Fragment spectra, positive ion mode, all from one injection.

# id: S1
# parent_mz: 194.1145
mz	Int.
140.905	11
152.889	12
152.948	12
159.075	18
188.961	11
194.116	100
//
Tentative composition C9H17NNaO2+. This ion alone may not settle the call. Retention time: 1.7 min.

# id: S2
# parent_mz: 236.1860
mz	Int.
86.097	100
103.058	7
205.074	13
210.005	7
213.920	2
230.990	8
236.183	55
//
Fragments with one fitting formula: 86.097 C5H12N+. Often a marker: 86.097 (leucine or isoleucine immonium); isomers are possible. Ranked ion formulas (unconfirmed): C11H26NO4+ (43% of fragment height). Retention time: 3.1 min.

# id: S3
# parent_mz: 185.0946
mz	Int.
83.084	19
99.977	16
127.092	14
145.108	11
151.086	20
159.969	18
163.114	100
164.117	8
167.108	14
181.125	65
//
Unassigned. Retention time: 3.3 min.

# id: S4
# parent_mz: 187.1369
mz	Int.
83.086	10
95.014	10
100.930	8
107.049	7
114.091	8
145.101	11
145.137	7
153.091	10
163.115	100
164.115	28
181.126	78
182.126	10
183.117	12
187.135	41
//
Fragments with one fitting formula: 145.101 C11H13+. Retention time: 3.7 min.

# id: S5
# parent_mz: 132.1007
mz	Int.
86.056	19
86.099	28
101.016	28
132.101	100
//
Tentative composition C6H14NO2+. This scan alone may not settle the call. Retention time: 3.7 min.

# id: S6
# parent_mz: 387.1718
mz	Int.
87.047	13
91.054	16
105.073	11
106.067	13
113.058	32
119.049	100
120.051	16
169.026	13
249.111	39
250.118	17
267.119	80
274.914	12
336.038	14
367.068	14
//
Fragments with one fitting formula: 91.054 C7H7+. Often a marker: 91.054 (benzyl or tropylium); isomers are possible. Retention time: 5.1 min.

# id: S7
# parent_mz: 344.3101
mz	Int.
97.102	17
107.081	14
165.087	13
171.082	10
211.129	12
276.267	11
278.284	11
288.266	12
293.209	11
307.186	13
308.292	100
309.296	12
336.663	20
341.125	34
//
Fragments with one fitting formula: 107.081 C3H11N2O2+, 97.102 C7H13+. Retention time: 5.4 min.

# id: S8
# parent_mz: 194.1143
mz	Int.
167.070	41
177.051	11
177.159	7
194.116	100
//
Tentative composition C9H17NNaO2+. This scan alone may not settle the call. Retention time: 5.8 min.

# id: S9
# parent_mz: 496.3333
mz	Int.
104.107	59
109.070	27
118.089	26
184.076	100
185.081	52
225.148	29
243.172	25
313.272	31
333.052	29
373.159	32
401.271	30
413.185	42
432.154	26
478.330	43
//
Fragments with one fitting formula: 104.107 C5H14NO+. Often a marker: 104.107 (choline); isomers are possible. Retention time: 5.9 min.

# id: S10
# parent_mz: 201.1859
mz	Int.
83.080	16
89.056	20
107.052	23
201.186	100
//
Ion formula C12H25O2+; adduct and structure open. This scan alone may not settle the call. Retention time: 6.3 min.

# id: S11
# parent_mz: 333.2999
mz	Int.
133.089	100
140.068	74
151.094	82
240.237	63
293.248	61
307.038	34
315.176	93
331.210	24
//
Tentative composition C19H41O4+. Much of the strong signal is not assigned to this ion. Retention time: 6.4 min.

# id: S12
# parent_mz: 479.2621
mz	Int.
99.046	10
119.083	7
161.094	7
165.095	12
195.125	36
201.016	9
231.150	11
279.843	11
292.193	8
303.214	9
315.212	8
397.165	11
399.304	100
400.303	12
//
Tentative composition C21H44NaO8S+. This scan alone may not settle the call. Retention time: 6.4 min.

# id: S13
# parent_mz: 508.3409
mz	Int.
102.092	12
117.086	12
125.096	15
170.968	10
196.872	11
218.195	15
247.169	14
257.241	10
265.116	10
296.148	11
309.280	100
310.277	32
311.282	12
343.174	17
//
Fragments with one fitting formula: 102.092 C5H12NO+. Ranked ion formulas (unconfirmed): C25H51NO7P+ (62% of fragment height). Retention time: 6.5 min.

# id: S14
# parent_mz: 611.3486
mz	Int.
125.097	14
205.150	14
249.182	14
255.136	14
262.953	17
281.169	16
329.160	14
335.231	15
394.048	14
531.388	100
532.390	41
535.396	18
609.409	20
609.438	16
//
Fragments with one fitting formula: 125.097 C8H13O+. Retention time: 6.5 min.

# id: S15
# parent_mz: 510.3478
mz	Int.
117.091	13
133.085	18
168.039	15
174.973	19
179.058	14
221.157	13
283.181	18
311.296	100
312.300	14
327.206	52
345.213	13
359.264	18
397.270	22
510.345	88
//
Fragments with one fitting formula: 168.039 C6H6N3O3+. Retention time: 6.8 min.

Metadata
Organism or sample type: Homo sapiens
Mass spectrometer: maXis
Preparation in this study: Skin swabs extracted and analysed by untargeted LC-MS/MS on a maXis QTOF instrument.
Clinical group: psoriasis
Material: skin swab
Dataset: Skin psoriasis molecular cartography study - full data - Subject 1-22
Keywords: Skin, Psoriasis
